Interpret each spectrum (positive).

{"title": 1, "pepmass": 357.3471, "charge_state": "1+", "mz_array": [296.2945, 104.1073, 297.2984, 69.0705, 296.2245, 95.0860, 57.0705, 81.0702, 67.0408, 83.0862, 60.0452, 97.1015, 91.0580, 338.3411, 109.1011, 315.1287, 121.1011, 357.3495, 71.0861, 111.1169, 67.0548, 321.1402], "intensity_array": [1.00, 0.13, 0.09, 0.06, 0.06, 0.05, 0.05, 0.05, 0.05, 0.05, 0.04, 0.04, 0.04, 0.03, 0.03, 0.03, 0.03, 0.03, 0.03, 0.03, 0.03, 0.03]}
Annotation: Best ion formula, uncertain: C21H45N2O2+. Eluted at 28.5 min.

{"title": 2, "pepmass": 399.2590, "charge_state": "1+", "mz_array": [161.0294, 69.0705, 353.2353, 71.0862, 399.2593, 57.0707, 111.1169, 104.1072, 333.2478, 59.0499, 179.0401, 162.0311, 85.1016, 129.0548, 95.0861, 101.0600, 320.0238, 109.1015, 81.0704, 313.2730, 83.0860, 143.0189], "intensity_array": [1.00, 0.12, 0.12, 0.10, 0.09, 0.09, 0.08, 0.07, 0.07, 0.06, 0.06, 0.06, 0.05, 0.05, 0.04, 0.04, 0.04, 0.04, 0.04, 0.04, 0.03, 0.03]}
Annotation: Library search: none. Formula: undetermined. Fragments with one fitting formula: 111.1169 C8H15+, 104.1072 C5H14NO+, 71.0862 C5H11+, 69.0705 C5H9+. Eluted at 28.5 min.

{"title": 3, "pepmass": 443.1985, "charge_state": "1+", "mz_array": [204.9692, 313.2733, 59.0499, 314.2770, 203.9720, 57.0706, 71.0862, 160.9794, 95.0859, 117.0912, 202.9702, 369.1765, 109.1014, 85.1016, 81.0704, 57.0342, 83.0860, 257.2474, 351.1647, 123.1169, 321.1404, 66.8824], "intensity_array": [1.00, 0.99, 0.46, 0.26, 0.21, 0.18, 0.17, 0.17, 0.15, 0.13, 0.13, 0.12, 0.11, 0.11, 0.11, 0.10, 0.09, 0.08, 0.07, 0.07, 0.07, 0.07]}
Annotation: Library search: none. Formula: undetermined. Fragments with one fitting formula: 123.1169 C9H15+, 117.0912 C6H13O2+, 109.1014 C8H13+, 95.0859 C7H11+, 85.1016 C6H13+, 83.0860 C6H11+, 81.0704 C6H9+, 71.0862 C5H11+, 57.0342 C3H5O+. Eluted at 28.5 min.

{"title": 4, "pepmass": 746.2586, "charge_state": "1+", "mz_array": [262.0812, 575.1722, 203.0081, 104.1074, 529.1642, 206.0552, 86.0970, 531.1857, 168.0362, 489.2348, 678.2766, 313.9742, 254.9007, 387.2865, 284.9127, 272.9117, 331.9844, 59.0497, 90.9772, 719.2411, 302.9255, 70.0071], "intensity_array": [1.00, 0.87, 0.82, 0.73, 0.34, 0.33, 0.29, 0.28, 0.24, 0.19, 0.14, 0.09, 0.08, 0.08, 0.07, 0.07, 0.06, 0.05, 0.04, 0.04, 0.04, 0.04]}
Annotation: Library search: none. Formula: undetermined. Fragments with one fitting formula: 104.1074 C5H14NO+, 86.0970 C5H12N+, 59.0497 C3H7O+. Eluted at 28.7 min.

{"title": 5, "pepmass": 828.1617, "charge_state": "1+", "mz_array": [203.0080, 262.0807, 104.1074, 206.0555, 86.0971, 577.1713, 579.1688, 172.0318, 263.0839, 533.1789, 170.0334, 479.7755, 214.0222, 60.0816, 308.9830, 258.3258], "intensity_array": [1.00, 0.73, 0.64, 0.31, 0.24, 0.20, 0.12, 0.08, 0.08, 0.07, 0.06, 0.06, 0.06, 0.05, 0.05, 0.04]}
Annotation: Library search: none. Formula: undetermined. Fragments with one fitting formula: 104.1074 C5H14NO+, 86.0971 C5H12N+. Eluted at 28.7 min.

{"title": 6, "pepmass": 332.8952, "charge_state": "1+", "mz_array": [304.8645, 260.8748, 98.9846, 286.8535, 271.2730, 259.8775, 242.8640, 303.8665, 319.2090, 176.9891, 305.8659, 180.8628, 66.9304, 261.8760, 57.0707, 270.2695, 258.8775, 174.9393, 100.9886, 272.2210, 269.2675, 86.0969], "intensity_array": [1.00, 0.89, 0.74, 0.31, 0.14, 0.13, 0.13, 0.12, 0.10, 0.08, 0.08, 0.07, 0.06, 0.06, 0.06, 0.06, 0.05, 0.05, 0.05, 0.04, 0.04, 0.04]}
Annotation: Reads as inorganic or metal-containing ion. Estimated probability 0.80. Eluted at 28.7 min.

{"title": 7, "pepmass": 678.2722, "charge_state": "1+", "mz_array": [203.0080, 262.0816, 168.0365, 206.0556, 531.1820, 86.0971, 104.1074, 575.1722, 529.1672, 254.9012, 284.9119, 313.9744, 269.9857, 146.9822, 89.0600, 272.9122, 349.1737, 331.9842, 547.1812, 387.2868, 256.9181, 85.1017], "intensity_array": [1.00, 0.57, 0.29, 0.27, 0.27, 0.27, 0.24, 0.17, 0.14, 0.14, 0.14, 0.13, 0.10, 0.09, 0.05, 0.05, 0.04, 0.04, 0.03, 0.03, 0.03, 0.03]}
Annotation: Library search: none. Formula: undetermined. Fragments with one fitting formula: 104.1074 C5H14NO+, 89.0600 C4H9O2+, 86.0971 C5H12N+. Eluted at 28.8 min.

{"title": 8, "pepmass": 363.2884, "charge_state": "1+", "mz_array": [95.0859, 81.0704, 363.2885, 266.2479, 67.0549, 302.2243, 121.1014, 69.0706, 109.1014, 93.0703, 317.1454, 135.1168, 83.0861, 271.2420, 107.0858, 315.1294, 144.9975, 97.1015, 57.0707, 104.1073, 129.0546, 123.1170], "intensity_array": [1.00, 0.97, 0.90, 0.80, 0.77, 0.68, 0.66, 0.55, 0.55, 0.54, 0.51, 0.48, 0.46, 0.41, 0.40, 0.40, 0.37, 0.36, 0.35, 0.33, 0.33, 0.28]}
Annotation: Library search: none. Formula: undetermined. Fragments with one fitting formula: 135.1168 C10H15+, 129.0546 C6H9O3+, 123.1170 C9H15+, 121.1014 C9H13+, 109.1014 C8H13+, 107.0858 C8H11+, 104.1073 C5H14NO+, 97.1015 C7H13+, 95.0859 C7H11+, 93.0703 C7H9+, 83.0861 C6H11+, 81.0704 C6H9+, 69.0706 C5H9+, 67.0549 C5H7+. Eluted at 28.9 min.

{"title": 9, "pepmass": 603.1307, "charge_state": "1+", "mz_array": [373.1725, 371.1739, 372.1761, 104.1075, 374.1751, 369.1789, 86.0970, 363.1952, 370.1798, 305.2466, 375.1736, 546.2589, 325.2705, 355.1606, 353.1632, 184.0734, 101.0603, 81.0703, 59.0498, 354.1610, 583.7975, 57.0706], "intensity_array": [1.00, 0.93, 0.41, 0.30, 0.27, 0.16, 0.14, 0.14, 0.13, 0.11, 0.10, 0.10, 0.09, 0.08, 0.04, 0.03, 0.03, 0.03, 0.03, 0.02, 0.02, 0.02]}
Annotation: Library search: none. Formula: undetermined. Fragments with one fitting formula: 104.1075 C5H14NO+, 86.0970 C5H12N+. Eluted at 28.9 min.

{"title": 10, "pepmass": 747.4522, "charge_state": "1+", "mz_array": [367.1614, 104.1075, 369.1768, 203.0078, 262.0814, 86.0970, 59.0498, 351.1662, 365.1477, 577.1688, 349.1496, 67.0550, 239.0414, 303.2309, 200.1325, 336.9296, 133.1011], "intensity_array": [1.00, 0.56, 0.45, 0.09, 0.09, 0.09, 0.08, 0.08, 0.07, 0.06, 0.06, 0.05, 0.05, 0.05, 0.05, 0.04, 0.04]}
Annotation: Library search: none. Formula: undetermined. Fragments with one fitting formula: 104.1075 C5H14NO+, 86.0970 C5H12N+, 59.0498 C3H7O+. Eluted at 28.9 min.

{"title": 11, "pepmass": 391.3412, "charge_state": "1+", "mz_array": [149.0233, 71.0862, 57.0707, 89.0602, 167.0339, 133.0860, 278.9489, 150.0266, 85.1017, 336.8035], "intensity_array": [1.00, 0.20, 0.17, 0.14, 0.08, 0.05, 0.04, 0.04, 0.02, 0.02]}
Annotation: Best ion formula, uncertain: C22H47O5+. Eluted at 29.4 min.

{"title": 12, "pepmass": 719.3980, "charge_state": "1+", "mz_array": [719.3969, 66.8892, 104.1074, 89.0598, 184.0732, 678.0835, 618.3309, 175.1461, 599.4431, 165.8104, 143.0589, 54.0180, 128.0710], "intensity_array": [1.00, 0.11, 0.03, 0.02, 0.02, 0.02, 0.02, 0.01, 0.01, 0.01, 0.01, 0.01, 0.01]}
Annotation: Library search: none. Formula: undetermined. Fragments with one fitting formula: 128.0710 C6H10NO2+, 104.1074 C5H14NO+, 89.0598 C4H9O2+. Eluted at 29.4 min.

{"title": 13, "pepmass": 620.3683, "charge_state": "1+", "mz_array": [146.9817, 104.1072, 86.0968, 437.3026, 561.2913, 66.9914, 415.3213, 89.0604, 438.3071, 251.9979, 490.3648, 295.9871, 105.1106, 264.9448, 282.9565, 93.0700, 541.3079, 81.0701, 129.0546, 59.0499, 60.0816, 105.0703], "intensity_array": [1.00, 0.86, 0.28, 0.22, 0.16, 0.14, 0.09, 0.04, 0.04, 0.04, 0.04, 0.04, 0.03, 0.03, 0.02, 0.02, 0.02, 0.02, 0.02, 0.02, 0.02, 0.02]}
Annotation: A weak lead: LPC 24:5, C32H56NO7P, [M+Na]+. Estimated probability 0.69. Eluted at 29.5 min.
Annotated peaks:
  m/z 415.3213 C27H43O3+
  m/z 146.9817 C2H5NaO4P+
  m/z 104.1072 C5H14NO+
  m/z 86.0968 C5H12N+

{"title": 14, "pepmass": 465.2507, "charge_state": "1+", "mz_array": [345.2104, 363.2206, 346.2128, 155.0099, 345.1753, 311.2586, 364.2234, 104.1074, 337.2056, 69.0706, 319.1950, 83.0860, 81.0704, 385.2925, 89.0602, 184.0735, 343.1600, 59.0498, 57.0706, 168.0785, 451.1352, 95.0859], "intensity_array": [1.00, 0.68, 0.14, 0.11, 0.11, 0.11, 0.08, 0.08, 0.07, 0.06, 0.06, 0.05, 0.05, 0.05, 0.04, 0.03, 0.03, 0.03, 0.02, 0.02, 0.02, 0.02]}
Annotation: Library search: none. Formula: undetermined. Fragments with one fitting formula: 104.1074 C5H14NO+, 83.0860 C6H11+, 69.0706 C5H9+. Eluted at 29.9 min.

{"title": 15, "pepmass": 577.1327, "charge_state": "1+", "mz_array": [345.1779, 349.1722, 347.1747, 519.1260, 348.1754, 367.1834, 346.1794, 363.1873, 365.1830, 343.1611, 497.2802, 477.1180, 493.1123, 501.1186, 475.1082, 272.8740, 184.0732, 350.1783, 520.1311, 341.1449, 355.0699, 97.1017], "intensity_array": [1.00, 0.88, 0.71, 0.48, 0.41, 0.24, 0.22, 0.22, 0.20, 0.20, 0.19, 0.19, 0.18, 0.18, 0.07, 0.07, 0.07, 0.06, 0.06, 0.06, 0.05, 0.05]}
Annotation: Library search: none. Formula: undetermined. Fragments with one fitting formula: 97.1017 C7H13+. Eluted at 30.1 min.

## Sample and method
Sample origin: Bathymodiolus puteoserpentis
Instrument: Q Exactive
Preparation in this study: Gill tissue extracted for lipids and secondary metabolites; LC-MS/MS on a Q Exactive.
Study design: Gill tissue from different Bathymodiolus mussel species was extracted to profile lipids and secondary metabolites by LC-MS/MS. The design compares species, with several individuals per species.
Material: gill tissue
Project: Bathymodiolus comp
